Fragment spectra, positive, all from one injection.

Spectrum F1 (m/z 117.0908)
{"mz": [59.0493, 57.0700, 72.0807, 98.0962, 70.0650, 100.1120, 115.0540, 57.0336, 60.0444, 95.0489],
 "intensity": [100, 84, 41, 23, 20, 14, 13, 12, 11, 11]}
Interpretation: The ion at 59.0493 would be the monomer if this is a proton-bound dimer. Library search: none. No formula scored well. Mass differences fit C2H4O2 to 57.0700. Small ions: 72.0807 C4H10N+, 70.0650 C4H8N+, 60.0444 C2H6NO+, 59.0493 C3H7O+, 57.0700 C4H9+, 57.0336 C3H5O+. RT = 98 s

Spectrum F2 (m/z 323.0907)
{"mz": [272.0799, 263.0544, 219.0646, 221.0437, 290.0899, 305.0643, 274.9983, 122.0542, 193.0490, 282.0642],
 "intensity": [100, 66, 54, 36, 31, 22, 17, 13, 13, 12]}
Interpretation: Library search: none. No formula scored well. RT = 99 s

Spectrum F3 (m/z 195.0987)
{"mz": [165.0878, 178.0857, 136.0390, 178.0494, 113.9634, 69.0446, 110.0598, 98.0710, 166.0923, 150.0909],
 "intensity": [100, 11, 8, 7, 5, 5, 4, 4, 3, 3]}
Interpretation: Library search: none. No formula scored well. Mass differences fit CH2O to 165.0878. RT = 99 s

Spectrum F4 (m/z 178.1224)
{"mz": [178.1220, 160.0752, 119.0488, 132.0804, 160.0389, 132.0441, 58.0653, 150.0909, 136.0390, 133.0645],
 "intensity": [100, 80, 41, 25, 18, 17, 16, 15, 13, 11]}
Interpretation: Best ion formula, uncertain: C11H16NO+. RT = 100 s

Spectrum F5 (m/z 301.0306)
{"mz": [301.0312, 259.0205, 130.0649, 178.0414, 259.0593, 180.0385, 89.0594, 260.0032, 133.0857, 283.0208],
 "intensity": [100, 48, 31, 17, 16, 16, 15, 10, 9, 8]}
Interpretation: Likely formula C13H10O7 ([M+Na]+, ion C13H10NaO7+). RT = 100 s

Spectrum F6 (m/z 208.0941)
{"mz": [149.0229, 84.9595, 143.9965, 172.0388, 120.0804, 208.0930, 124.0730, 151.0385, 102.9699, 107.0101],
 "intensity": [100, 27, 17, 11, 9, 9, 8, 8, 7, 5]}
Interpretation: Best ion formula, uncertain: C9H15NNaO3+. Another ion of the same compound would help confirm this. Much of the strong signal is not assigned to this ion. RT = 101 s

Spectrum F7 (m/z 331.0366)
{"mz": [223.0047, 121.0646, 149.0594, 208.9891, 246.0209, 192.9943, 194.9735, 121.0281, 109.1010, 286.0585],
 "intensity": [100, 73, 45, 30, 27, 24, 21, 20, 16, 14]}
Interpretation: Likely metal adduct ion. (p = 0.55). RT = 103 s

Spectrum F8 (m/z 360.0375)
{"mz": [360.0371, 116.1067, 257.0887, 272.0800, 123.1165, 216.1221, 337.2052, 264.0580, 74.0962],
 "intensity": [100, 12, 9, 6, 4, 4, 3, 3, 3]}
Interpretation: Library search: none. No formula scored well. Small ions: 123.1165 C9H15+, 116.1067 C6H14NO+, 74.0962 C4H12N+. RT = 104 s

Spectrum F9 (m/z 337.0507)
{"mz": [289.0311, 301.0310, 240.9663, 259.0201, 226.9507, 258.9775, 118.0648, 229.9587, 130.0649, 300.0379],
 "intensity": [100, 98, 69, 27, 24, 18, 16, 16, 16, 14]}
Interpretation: Likely metal adduct ion. (p = 0.60). RT = 104 s

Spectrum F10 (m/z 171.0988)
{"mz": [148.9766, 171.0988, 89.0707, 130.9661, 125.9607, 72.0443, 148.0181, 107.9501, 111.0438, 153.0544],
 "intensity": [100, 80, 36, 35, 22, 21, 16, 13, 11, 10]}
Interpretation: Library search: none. No formula scored well. Small ions: 111.0438 C6H7O2+. RT = 104 s

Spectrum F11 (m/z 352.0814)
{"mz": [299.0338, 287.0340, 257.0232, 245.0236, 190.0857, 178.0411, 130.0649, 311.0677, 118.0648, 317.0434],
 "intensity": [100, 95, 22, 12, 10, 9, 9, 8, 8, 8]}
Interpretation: Tentatively CC(=O)Nc1ccc(C(O)C(CO)NC(=O)C(Cl)Cl)cc1 (C13H16Cl2N2O4, [M+NH4]+). Likely class: Benzene and substituted derivatives. (p = 0.67). RT = 104 s.
Structure candidates for C13H16Cl2N2O4 [M+NH4]+, most likely first: CC(=O)Nc1ccc(C(O)C(CO)NC(=O)C(Cl)Cl)cc1 0.67; CC(=O)Nc1cccc(C(O)C(CO)NC(=O)C(Cl)Cl)c1 (in silico) 0.03; something else 0.30
Annotated peaks: 118.0648 = C8H8N+; 130.0649 = C9H8N+; 178.0411 = C10H9ClN+; 190.0857 = C11H12NO2+; 245.0236 = C10H11Cl2N2O+; 257.0232 = C11H11Cl2N2O+ loss of C2H9NO3; 287.0340 = C12H13Cl2N2O2+ loss of CH7NO2; 299.0338 = C13H13Cl2N2O2+ loss of 2 H2O + NH3

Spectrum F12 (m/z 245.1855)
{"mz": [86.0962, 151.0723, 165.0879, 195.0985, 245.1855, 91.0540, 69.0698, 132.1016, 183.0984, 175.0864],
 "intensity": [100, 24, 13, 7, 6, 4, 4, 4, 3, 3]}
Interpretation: Tentatively H-Leu-Ile-OH, CCC(C)C(NC(=O)C(N)CC(C)C)C(=O)O or a related isomer (C12H24N2O3, [M+H]+). Likely class: Carboxylic acids and derivatives. (p = 0.56). RT = 104 s.
Structure candidates for C12H24N2O3 [M+H]+, most likely first: Isoleucylisoleucine, CCC(C)C(N)C(=O)NC(C(=O)O)C(C)CC 0.09; H-Leu-Ile-OH, CCC(C)C(NC(=O)C(N)CC(C)C)C(=O)O 0.08; Leucylleucine, CC(C)CC(N)C(=O)NC(CC(C)C)C(=O)O 0.07; H-Ile-Leu-OH, CCC(C)C(N)C(=O)NC(CC(C)C)C(=O)O 0.05; something else 0.71
Annotated peaks: 69.0698 = C5H9+; 86.0962 = C5H12N+; 91.0540 = C7H7+; 245.1855 = precursor

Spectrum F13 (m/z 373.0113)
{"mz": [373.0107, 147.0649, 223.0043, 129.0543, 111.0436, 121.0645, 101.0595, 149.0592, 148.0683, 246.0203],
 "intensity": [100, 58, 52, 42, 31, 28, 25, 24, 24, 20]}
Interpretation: Likely formula C13H16Cl2N2O4 ([M+K]+, ion C13H16Cl2KN2O4+). Another ion of the same compound would help confirm this. (p = 0.77). RT = 105 s.
Annotated peaks: 101.0595 = C5H9O2+; 111.0436 = C6H7O2+; 121.0645 = C8H9O+; 129.0543 = C6H9O3+; 147.0649 = C6H11O4+; 149.0592 = C9H9O2+; 373.0107 = precursor

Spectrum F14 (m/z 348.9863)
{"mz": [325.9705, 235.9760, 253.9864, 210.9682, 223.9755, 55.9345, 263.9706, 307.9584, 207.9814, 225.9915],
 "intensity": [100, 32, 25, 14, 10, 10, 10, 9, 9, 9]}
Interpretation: Likely inorganic or metal-containing ion. (p = 0.80). RT = 108 s

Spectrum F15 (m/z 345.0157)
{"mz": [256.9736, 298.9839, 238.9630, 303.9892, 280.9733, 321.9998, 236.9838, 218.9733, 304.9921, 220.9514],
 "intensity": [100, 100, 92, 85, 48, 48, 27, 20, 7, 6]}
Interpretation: Likely inorganic or metal-containing ion. (p = 0.80). RT = 109 s

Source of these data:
Organism: Alternaria
Instrument: Q Exactive
Preparation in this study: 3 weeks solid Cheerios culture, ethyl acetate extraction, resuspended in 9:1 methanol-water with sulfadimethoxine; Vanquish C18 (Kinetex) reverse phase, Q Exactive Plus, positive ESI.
Time: 3 weeks
Material: fungal culture extract
Extract: ethyl acetate
Method: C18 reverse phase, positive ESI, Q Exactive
Study: Chemical and Genetic Fungal Diversity
